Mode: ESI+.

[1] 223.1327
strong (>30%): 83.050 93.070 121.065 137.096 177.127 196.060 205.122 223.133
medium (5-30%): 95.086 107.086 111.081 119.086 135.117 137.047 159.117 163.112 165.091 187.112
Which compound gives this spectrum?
Ion C13H19O3+, likely [M+H]+ of C13H18O3; structure open. Estimated probability 0.84. It comes off at 145 s.
Peak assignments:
- 83.050 C5H7O+
- 93.070 C7H9+
- 95.086 C7H11+
- 107.086 C8H11+
- 111.081 C7H11O+
- 119.086 C9H11+
- 121.065 C8H9O+
- 135.117 C10H15+ loss of C3H4O3
- 137.096 C9H13O+ loss of C4H6O2
- 159.117 C12H15+ loss of CH2O2 + H2O
- 163.112 C11H15O+ loss of C2H4O2
- 165.091 C10H13O2+ loss of C3H6O
- 177.127 C12H17O+ loss of CH2O2
- 187.112 C13H15O+ loss of 2 H2O
- 205.122 C13H17O2+ loss of H2O
- 223.133 C13H19O3+ precursor

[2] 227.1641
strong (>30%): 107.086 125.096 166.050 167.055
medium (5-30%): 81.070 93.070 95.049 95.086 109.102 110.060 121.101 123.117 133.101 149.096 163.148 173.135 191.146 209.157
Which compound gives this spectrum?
Ion C13H23O3+, likely [M+H]+ of C13H22O3; structure open. Estimated probability 0.86. It comes off at 146 s.
Peak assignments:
- 81.070 C6H9+
- 93.070 C7H9+
- 95.049 C6H7O+
- 95.086 C7H11+
- 107.086 C8H11+
- 109.102 C8H13+
- 125.096 C8H13O+
- 133.101 C10H13+ loss of C3H10O3
- 149.096 C10H13O+ loss of C3H10O2
- 163.148 C12H19+ loss of CH2O2 + H2O

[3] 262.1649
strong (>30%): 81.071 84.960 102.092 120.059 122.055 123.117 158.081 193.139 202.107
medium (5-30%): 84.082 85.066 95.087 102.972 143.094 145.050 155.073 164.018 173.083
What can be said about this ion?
Ion formula probably C12H24NO5+. Estimated probability 0.66. It comes off at 148 s.
Peak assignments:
- 81.071 C6H9+
- 102.092 C5H12NO+
- 145.050 C6H9O4+
- 158.081 C7H12NO3+
- 202.107 C9H16NO4+ loss of C3H8O

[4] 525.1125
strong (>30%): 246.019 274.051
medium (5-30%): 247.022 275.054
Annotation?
Ion formula probably C24H26N2NaO6S2+. Estimated probability 0.66. It comes off at 148 s.

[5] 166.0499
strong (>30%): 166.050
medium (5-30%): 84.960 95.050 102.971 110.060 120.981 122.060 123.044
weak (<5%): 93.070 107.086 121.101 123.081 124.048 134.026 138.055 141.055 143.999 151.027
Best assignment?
Ion formula C8H8NO3+; adduct and structure open. Estimated probability 0.96. It comes off at 148 s.
Peak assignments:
- 95.050 C6H7O+ loss of C2HNO2
- 110.060 C6H8NO+ loss of C2O2
- 122.060 C7H8NO+ loss of CO2
- 123.044 C7H7O2+ loss of HNCO
- 138.055 C7H8NO2+ loss of CO
- 151.027 C7H5NO3+•
- 166.050 C8H8NO3+ precursor

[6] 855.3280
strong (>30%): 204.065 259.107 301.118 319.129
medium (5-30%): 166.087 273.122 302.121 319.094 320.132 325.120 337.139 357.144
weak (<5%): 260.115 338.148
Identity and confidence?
Ion C41H51N4O16+, likely [M+H]+ of C41H50N4O16; structure open. Estimated probability 0.76. It comes off at 151 s.
Peak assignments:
- 166.087 C9H12NO2+
- 204.065 C11H10NO3+
- 259.107 C14H15N2O3+
- 260.115 C11H18NO6+
- 301.118 C16H17N2O4+
- 319.094 C15H15N2O6+
- 319.129 C16H19N2O5+
- 325.120 C18H17N2O4+
- 337.139 C16H21N2O6+
- 357.144 C19H21N2O5+

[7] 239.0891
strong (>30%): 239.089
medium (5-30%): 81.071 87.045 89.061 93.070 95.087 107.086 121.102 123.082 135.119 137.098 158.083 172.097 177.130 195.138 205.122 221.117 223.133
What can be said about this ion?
Ion formula C10H16NaO5+; adduct and structure open. Another ion of the same compound would help confirm this. It comes off at 151 s.

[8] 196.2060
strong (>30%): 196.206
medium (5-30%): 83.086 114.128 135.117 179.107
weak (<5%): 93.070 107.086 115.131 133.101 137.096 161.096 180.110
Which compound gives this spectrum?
[M+H]+ of C13H25N; best candidate, uncertain: N,N-Dicyclohexylmethylamine, CN(C1CCCCC1)C1CCCCC1. This scan alone may not settle the call. Estimated probability 0.61. It comes off at 152 s.
Candidates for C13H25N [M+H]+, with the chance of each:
- N,N-Dicyclohexylmethylamine, CN(C1CCCCC1)C1CCCCC1: 61%
- N-hept-6-enylcyclohexanamine, C=CCCCCCNC1CCCCC1: 9%
- other: 30%
Peak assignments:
- 83.086 C6H11+
- 93.070 C7H9+
- 107.086 C8H11+ loss of C5H15N
- 114.128 C7H16N+ loss of C6H10
- 196.206 C13H26N+ precursor

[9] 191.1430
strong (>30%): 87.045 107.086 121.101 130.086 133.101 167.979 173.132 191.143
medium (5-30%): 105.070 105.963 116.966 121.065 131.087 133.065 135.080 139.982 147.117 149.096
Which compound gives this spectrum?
Ion formula C13H19O+; adduct and structure open. It comes off at 154 s.

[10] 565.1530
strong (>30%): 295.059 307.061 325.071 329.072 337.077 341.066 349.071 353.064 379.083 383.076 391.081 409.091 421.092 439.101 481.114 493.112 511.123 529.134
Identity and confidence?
Mass differences fit 2 H2O to 529.134, 3 H2O to 511.123. It comes off at 157 s.

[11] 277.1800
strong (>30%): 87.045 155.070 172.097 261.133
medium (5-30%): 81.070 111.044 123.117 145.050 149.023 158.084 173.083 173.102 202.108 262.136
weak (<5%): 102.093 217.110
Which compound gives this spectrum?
Ion formula probably C17H25O3+. The call may need more than this one scan. Much of the strong signal is not assigned to this ion. It comes off at 159 s.

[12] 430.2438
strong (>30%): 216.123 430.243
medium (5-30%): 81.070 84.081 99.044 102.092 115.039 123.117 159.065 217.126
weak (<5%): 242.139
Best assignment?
Likely COC(=O)CCC(=O)OCCN1C(C)(C)CC(OC(=O)CCC(=O)OC)CC1(C)C (C21H35NO8, [M+H]+). Estimated probability 0.78. It comes off at 159 s.
Candidates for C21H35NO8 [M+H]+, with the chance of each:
- COC(=O)CCC(=O)OCCN1C(C)(C)CC(OC(=O)CCC(=O)OC)CC1(C)C: 78%
- other: 22%
Peak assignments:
- 81.070 C6H9+
- 84.081 C5H10N+ tetrahydropyridinium (piperidine type)
- 99.044 C5H7O2+
- 102.092 C5H12NO+
- 115.039 C5H7O3+ from *C(=O)CCC(=O)OC
- 159.065 C7H11O4+ from *CCOC(=O)CCC(=O)OC
- 216.123 C10H18NO4+
- 242.139 C12H20NO4+
- 430.243 C21H36NO8+ precursor

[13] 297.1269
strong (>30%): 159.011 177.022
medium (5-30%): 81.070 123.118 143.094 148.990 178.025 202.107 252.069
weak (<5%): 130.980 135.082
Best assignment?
Mass differences fit C2H7N to 252.069. Small ions: 81.070 C6H9+. It comes off at 163 s.

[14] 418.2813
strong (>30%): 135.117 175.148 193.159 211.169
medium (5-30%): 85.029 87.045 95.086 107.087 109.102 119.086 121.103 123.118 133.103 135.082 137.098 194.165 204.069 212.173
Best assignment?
Ion C21H40NO7+, likely [M+NH4]+ of C21H36O7; structure open. Estimated probability 0.88. It comes off at 164 s.
Peak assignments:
- 85.029 C4H5O2+
- 95.086 C7H11+
- 109.102 C8H13+
- 119.086 C9H11+
- 135.117 C10H15+
- 175.148 C13H19+
- 193.159 C13H21O+
- 211.169 C13H23O2+

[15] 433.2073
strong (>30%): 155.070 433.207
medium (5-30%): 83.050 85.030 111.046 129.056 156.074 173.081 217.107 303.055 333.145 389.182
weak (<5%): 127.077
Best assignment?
[2M+H]+ of C10H16O5; best candidate, uncertain: Lactone G (AA-DEG), O=C1CCCCC(=O)OCCOCCO1. Another ion of the same compound would help confirm this. Estimated probability 0.58. It comes off at 165 s.
Peak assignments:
- 83.050 C5H7O+
- 155.070 C8H11O3+
- 173.081 C8H13O4+
- 217.107 C10H17O5+
- 389.182 C18H29O9+ loss of C2H4O
- 433.207 C20H33O10+ precursor

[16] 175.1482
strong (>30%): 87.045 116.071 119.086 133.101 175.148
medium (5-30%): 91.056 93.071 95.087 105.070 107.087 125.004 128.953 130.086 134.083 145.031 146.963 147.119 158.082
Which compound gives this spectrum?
Ion formula C13H19+; adduct and structure open. Another ion of the same compound would help confirm this. Much of the strong signal is not assigned to this ion. It comes off at 165 s.

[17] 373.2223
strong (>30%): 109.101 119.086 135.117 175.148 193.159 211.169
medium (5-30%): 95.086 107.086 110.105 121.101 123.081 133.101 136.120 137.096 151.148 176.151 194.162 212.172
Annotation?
Ion C19H33O7+, likely [M+H]+ of C19H32O7; structure open. Class: Fatty Acyls. Estimated probability 0.98. It comes off at 165 s.
Candidates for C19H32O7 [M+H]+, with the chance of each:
- CC1=CC(=O)CC(C)(C)C1CCC(C)OC1OC(CO)C(O)C(O)C1O: 12%
- other: 88%
Peak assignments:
- 95.086 C7H11+
- 107.086 C8H11+
- 109.101 C8H13+
- 119.086 C9H11+
- 123.081 C8H11O+
- 133.101 C10H13+
- 135.117 C10H15+
- 137.096 C9H13O+
- 151.148 C11H19+
- 175.148 C13H19+
- 193.159 C13H21O+
- 211.169 C13H23O2+

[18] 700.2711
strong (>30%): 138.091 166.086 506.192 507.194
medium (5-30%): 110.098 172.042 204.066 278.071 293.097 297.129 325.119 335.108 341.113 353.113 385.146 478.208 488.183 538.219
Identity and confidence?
Ion formula probably C34H42N3O13+. Estimated probability 0.73. It comes off at 167 s.
Peak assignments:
- 138.091 C8H12NO+
- 166.086 C9H12NO2+
- 204.066 C11H10NO3+
- 325.119 C18H17N2O4+
- 341.113 C18H17N2O5+
- 353.113 C19H17N2O5+
- 478.208 C24H32NO9+
- 488.183 C27H26N3O6+
- 506.192 C27H28N3O7+
- 538.219 C28H32N3O8+

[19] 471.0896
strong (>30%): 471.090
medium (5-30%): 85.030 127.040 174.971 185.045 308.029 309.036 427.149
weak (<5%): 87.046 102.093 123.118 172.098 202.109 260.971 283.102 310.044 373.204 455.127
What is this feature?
Ion formula C21H20NaO11+; adduct and structure open. It comes off at 168 s.

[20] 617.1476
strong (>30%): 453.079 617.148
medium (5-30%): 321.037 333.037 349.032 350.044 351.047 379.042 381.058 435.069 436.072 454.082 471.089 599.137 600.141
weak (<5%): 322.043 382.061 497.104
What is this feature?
Likely 2''-O-rhamnosylisoorietin, CC1OC(OC2C(c3c(O)cc4oc(-c5ccc(O)c(O)c5)cc(=O)c4c3O)OC(CO)C(O)C2O)C(O)C(O)C1O or a close isomer (C27H30O15, [M+Na]+). Estimated probability 0.85. It comes off at 168 s.
Candidates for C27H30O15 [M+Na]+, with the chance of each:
- 2''-O-rhamnosylisoorietin, CC1OC(OC2C(c3c(O)cc4oc(-c5ccc(O)c(O)c5)cc(=O)c4c3O)OC(CO)C(O)C2O)C(O)C(O)C1O: 33%
- Orientin 2''-O-rhamnoside, CC1OC(OC2C(c3c(O)cc(O)c4c(=O)cc(-c5ccc(O)c(O)c5)oc34)OC(CO)C(O)C2O)C(O)C(O)C1O: 4%
- other: 63%
Peak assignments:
- 321.037 C16H10NaO6+
- 333.037 C17H10NaO6+
- 349.032 C17H10NaO7+
- 351.047 C17H12NaO7+
- 379.042 C18H12NaO8+
- 381.058 C18H14NaO8+
- 435.069 C21H16NaO9+
- 453.079 C21H18NaO10+
- 471.089 C21H20NaO11+
- 599.137 C27H28NaO14+ loss of H2O
- 617.148 C27H30NaO15+ precursor

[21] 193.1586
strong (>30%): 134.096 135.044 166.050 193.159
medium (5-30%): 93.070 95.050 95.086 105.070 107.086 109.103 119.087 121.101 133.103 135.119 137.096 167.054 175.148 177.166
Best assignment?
Ion formula C13H21O+; adduct and structure open. Much of the strong signal is not assigned to this ion. It comes off at 168 s.

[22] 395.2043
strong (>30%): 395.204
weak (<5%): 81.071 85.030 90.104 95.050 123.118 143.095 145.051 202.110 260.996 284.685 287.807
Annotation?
Ion formula C19H32NaO7+; adduct and structure open. Another ion of the same compound would help confirm this. It comes off at 170 s.

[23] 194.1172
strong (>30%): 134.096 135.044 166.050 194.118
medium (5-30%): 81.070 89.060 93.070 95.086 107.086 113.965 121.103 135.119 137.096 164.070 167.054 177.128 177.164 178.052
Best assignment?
Ion formula probably C11H16NO2+. Estimated probability 0.84. It comes off at 170 s.
Peak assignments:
- 81.070 C6H9+
- 93.070 C7H9+
- 95.086 C7H11+ loss of C4H5NO2
- 107.086 C8H11+ loss of C3H5NO2
- 134.096 C9H12N+ loss of C2H4O2
- 135.044 C8H7O2+ loss of C3H9N
- 137.096 C9H13O+ loss of C2H3NO
- 164.070 C9H10NO2+ loss of C2H6
- 194.118 C11H16NO2+ precursor

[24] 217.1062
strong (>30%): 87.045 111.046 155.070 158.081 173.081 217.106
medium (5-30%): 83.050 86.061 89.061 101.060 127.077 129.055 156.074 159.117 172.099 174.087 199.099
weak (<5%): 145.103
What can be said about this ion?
Small ions: 159.117 C12H15+, 101.060 C5H9O2+, 87.045 C4H7O2+, 86.061 C4H8NO+, 83.050 C5H7O+. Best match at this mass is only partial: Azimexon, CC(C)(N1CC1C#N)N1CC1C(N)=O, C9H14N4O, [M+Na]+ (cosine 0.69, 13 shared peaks). It comes off at 173 s.

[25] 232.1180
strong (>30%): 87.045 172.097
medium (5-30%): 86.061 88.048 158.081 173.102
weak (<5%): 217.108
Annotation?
Ion C10H18NO5+, likely [M+H]+ of C10H17NO5; structure open. Class: Carboxylic acids and derivatives. This scan alone may not settle the call. Estimated probability 0.91. It comes off at 173 s.
Candidates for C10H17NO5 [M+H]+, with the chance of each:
- 2-[acetyl(2-acetyloxyethyl)amino]ethyl acetate, CC(=O)OCCN(CCOC(C)=O)C(C)=O: 46%
- other: 54%
Peak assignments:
- 86.061 C4H8NO+
- 87.045 C4H7O2+
- 158.081 C7H12NO3+ loss of C3H6O2
- 172.097 C8H14NO3+ loss of C2H4O2

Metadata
Sample origin: Zea mays
Instrument: Q-Exactive
Health: healthy
Method: Q-Exactive LC-MS/MS
Project: 3D-Maize I
Tags: Maize, Metabolomics, LC-MS/MS
